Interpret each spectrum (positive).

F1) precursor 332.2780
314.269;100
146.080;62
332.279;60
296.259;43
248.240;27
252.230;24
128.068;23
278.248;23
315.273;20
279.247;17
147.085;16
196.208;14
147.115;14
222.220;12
Tentative composition C18H38NO4+. Estimated probability 0.52. Observed at 292 s.
Possible structures for C18H37NO4 [M+H]+ (probability): batzellaside A, CCCCCCCCCCC(O)CC1CC(O)C(O)C(CO)N1 0.30 | 1-dodecyl-2-(hydroxymethyl)piperidine-3,4,5-triol, CCCCCCCCCCCCN1CC(O)C(O)C(O)C1CO 0.10 | none of these 0.60
Assigned peaks: 332.279: C18H38NO4+ (precursor) | 314.269: C18H36NO3+ loss of H2O | 296.259: C18H34NO2+ loss of 2 H2O | 278.248: C18H32NO+ loss of 3 H2O | 252.230: C16H30NO+ loss of C2H8O3 | 222.220: C15H28N+ | 196.208: C13H26N+ | 147.115: C11H15+ | 146.080: C6H12NO3+ | 128.068: C6H10NO2+

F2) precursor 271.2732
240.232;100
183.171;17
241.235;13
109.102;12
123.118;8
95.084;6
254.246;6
Likely formula C16H34N2O ([M+H]+, ion C16H35N2O+). Estimated probability 0.82. Observed at 300 s.
Assigned peaks: 254.246: C16H32NO+ loss of NH3 | 240.232: C15H30NO+ loss of CH5N | 109.102: C8H13+ | 95.084: C7H11+

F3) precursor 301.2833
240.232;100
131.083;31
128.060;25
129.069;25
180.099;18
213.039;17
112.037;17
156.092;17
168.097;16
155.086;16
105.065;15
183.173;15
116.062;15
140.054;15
Composition C17H37N2O2+; not identified further. This scan alone may not settle the call. Some main peaks are unassigned, so the spectrum may be mixed. Observed at 309 s.

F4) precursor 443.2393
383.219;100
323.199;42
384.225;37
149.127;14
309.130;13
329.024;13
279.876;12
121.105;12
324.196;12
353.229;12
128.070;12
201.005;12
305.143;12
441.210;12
Tentative composition C24H36NaO6+. Estimated probability 0.83. Observed at 372 s.

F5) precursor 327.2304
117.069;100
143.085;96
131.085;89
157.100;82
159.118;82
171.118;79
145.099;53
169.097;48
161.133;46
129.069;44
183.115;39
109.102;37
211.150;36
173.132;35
Tentative composition C22H31O2+. Estimated probability 0.60. Observed at 384 s.
Assigned peaks: 211.150: C16H19+ | 183.115: C14H15+ | 173.132: C13H17+ | 171.118: C13H15+ | 161.133: C12H17+ | 159.118: C12H15+ | 157.100: C12H13+ | 143.085: C11H11+ | 131.085: C10H11+ | 129.069: C10H9+ | 117.069: C9H9+ | 109.102: C8H13+

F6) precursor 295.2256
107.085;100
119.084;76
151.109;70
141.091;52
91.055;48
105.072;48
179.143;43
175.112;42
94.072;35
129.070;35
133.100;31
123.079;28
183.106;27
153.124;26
Tentative composition C18H31O3+. Some main peaks are unassigned, so the spectrum may be mixed. Observed at 395 s.

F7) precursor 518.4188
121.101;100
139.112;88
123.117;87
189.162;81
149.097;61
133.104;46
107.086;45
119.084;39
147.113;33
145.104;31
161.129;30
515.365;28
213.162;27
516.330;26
Tentative composition C32H56NO4+. Estimated probability 0.60. Observed at 395 s.
Assigned peaks: 213.162: C16H21+ | 189.162: C14H21+ | 149.097: C10H13O+ | 139.112: C9H15O+ | 123.117: C9H15+ | 121.101: C9H13+ | 119.084: C9H11+ | 107.086: C8H11+

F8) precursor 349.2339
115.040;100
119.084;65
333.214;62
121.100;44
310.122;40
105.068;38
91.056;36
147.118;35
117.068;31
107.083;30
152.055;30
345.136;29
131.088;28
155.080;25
Tentative composition C21H33O4+. Some main peaks are unassigned, so the spectrum may be mixed. Observed at 397 s.

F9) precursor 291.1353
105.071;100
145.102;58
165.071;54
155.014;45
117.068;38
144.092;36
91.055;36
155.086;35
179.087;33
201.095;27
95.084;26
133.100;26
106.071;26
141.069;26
Tentative composition C18H20NaO2+. This ion alone may not settle the call. Estimated probability 0.73. Observed at 403 s.
Assigned peaks: 179.087: C14H11+ | 165.071: C13H9+ | 155.086: C12H11+ | 145.102: C11H13+ | 141.069: C11H9+ | 105.071: C8H9+ | 91.055: C7H7+

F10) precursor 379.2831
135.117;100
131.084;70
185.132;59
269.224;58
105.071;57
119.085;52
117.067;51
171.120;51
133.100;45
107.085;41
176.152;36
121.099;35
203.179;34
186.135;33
Tentative composition C23H39O4+. Estimated probability 0.87. Observed at 444 s.
Assigned peaks: 269.224: C20H29+ | 203.179: C15H23+ | 185.132: C14H17+ | 135.117: C10H15+ | 133.100: C10H13+ | 131.084: C10H11+ | 121.099: C9H13+ | 119.085: C9H11+ | 107.085: C8H11+ | 105.071: C8H9+

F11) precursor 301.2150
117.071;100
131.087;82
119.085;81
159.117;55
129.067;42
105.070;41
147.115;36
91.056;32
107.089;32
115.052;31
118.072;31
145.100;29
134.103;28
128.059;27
Composition C20H29O2+; not identified further. Some main peaks are unassigned, so the spectrum may be mixed. Observed at 444 s.

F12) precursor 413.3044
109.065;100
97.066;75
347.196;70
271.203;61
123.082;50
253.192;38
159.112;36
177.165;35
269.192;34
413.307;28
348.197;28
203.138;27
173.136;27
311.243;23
Tentative composition C27H41O3+. Some main peaks are unassigned, so the spectrum may be mixed. Observed at 448 s.

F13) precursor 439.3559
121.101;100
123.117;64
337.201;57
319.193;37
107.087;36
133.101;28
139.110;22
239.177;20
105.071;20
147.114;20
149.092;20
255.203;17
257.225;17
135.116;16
Tentative composition C30H47O2+. Estimated probability 0.69. Observed at 476 s.
Assigned peaks: 257.225: C19H29+ | 239.177: C18H23+ | 139.110: C9H15O+ | 135.116: C10H15+ | 133.101: C10H13+ | 123.117: C9H15+ | 121.101: C9H13+

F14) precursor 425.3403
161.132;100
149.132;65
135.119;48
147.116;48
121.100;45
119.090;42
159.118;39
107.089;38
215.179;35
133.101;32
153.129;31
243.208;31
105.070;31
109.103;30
Tentative composition C29H45O2+. Some main peaks are unassigned, so the spectrum may be mixed. Observed at 478 s.

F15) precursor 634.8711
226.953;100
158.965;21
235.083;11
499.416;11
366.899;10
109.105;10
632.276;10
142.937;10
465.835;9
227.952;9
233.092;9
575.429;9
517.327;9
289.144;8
Likely inorganic or metal-containing ion. This scan alone may not settle the call. Estimated probability 0.73. Observed at 536 s.

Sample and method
Organism listed for the study: Scleractinia
Acquired on: maXis
Preparation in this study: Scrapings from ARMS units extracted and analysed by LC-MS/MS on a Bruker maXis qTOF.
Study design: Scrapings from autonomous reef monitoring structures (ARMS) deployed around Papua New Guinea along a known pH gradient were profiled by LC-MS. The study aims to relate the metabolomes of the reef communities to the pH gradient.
Sample metadata: material: ARMS unit scrapings; method: maXis qTOF LC-MS; setting: coral reef with pH gradient, Papua New Guinea
Dataset: Papua New Guinea pH gradient ARMS
Keywords: marine, coral, ARMS
